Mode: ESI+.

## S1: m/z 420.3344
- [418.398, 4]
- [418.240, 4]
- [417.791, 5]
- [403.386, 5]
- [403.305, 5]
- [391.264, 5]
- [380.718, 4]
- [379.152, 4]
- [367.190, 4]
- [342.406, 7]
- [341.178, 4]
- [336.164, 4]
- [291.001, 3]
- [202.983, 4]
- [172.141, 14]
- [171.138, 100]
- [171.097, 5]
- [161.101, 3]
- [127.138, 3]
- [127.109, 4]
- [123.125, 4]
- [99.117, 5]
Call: [M+NH4]+ of C22H42O6; best candidate, uncertain: Triethylene glycol bis(2-ethylhexanoate), CCCCC(CC)C(=O)OCCOCCOCCOC(=O)C(CC)CCCC. Elutes at 602 s.
Possible structures for C22H42O6 [M+NH4]+ (probability): Triethylene glycol bis(2-ethylhexanoate), CCCCC(CC)C(=O)OCCOCCOCCOC(=O)C(CC)CCCC: 52%; 2-[2-(2-octanoyloxyethoxy)ethoxy]ethyl octanoate, CCCCCCCC(=O)OCCOCCOCCOC(=O)CCCCCCC: 3%; not listed: 45%
Fragment ions: 403.305 = C22H43O6+ loss of NH3; 171.138 = C10H19O2+; 99.117 = C7H15+

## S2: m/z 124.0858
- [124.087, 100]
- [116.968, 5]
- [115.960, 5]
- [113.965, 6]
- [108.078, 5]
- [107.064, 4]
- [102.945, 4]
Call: Best ion formula, uncertain: C6H10N3+. A better scan would help confirm this. Elutes at 613 s.

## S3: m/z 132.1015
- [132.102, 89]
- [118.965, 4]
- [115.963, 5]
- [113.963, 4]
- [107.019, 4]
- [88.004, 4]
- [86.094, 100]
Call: Composition C6H14NO2+; not identified further. A better scan would help confirm this. Elutes at 614 s.

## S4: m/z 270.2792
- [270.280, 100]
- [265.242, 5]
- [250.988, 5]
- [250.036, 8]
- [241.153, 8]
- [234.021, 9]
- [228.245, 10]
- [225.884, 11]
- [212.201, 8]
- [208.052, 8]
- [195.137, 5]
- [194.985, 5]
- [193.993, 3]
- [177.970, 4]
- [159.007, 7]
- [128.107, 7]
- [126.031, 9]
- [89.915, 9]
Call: Best ion formula, uncertain: C17H36NO+. A better scan would help confirm this. Elutes at 618 s.

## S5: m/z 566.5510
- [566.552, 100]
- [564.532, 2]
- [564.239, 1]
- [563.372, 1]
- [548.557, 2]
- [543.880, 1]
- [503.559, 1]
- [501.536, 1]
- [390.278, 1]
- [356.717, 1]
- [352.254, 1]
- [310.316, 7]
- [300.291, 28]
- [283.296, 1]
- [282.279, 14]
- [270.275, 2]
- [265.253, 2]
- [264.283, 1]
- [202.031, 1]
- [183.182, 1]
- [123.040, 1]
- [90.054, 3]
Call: C36H72NO3+; most likely C36H71NO3 as [M+H]+. No structure assigned. Elutes at 619 s.
Fragment ions: 566.552 = C36H72NO3+ precursor; 300.291 = C18H38NO2+; 282.279 = C18H36NO+; 265.253 = C18H33O+; 90.054 = C3H8NO2+

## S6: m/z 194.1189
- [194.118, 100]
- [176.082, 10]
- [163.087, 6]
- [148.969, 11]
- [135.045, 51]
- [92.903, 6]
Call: Composition C11H16NO2+; not identified further. A better scan would help confirm this. Elutes at 624 s.
Fragment ions: 194.118 = C11H16NO2+ precursor; 135.045 = C8H7O2+ loss of C3H9N

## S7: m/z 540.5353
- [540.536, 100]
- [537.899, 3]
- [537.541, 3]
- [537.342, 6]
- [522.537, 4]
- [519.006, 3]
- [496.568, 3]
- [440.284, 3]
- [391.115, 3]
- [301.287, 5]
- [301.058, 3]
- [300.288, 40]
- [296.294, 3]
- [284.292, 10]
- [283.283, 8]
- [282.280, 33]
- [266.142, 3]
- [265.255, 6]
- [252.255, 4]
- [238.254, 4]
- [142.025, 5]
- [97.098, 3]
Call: Best ion formula, uncertain: C34H70NO3+. Elutes at 625 s.
Fragment ions: 540.536 = C34H70NO3+ precursor; 300.288 = C18H38NO2+; 296.294 = C19H38NO+; 284.292 = C18H38NO+; 282.280 = C18H36NO+; 265.255 = C18H33O+; 238.254 = C16H32N+

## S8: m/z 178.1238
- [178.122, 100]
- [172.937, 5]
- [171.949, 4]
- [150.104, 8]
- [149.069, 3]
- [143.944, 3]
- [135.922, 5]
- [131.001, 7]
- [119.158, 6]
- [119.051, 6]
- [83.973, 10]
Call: Composition C11H16NO+; not identified further. A better scan would help confirm this. Elutes at 626 s.

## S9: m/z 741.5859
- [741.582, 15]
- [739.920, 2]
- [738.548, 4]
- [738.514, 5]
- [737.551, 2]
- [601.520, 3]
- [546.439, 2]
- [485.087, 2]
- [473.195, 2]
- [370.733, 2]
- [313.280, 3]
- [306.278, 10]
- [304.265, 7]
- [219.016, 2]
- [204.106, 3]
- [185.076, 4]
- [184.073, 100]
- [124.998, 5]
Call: Best ion formula, uncertain: C42H82N2O6P+. Elutes at 626 s.
Fragment ions: 741.582 = C42H82N2O6P+ precursor; 306.278 = C20H36NO+; 304.265 = C20H34NO+; 184.073 = C5H15NO4P+; 124.998 = C4HN2O3+

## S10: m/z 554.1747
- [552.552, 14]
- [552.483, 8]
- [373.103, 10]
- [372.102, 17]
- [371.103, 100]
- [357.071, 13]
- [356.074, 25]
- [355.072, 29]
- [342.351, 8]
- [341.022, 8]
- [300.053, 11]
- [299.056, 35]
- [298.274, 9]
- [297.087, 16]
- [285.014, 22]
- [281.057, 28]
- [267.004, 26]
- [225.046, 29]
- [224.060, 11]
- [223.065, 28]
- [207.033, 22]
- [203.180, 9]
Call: Reads as siloxane background ion. A better scan would help confirm this. Elutes at 630 s.

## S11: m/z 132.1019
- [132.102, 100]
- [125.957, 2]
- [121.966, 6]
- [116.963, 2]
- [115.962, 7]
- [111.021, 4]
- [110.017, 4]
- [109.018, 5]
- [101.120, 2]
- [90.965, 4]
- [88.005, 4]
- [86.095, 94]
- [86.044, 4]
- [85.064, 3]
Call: C6H14NO2+; most likely C6H13NO2 as [M+H]+. No structure assigned. Likely class: Carboxylic acids and derivatives. A better scan would help confirm this. Elutes at 636 s.
Possible structures for C6H13NO2 [M+H]+ (probability): Leucine, CC(C)CC(N)C(=O)O: 47%; Isoleucine, CCC(C)C(N)C(=O)O: 6%; not listed: 47%
Fragment ions: 132.102 = C6H14NO2+ precursor; 86.095 = C5H12N+ loss of CH2O2

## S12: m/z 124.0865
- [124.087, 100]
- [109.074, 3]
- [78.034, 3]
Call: Best ion formula, uncertain: C6H10N3+. A better scan would help confirm this. Elutes at 647 s.
Possible structures for C6H9N3 [M+H]+ (probability): 4-methylpyridine-2,3-diamine, Cc1ccnc(N)c1N: 10%; not listed: 90%
Fragment ions: 124.087 = C6H10N3+ precursor; 78.034 = C5H4N+ loss of CH6N2

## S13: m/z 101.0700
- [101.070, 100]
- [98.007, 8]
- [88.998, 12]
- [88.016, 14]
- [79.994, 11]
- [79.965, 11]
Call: Composition C4H9N2O+; not identified further. A better scan would help confirm this. Elutes at 647 s.

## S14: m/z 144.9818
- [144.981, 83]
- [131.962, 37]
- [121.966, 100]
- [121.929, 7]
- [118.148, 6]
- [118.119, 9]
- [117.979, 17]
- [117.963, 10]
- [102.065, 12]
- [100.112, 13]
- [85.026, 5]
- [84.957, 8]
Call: Reads as inorganic or metal-containing ion. Elutes at 653 s.

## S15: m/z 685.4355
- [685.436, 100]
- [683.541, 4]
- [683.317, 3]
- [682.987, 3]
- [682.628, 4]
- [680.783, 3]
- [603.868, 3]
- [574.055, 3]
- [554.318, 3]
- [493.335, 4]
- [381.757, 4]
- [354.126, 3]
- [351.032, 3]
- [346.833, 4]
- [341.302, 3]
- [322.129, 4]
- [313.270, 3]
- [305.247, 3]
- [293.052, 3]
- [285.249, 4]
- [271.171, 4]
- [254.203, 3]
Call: Best ion formula, uncertain: C42H63NaO4P+. This ion alone may not settle the call. Elutes at 654 s.

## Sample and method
Mass spectrometer: maXis
Method: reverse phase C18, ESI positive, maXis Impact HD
Run type: blank
Title: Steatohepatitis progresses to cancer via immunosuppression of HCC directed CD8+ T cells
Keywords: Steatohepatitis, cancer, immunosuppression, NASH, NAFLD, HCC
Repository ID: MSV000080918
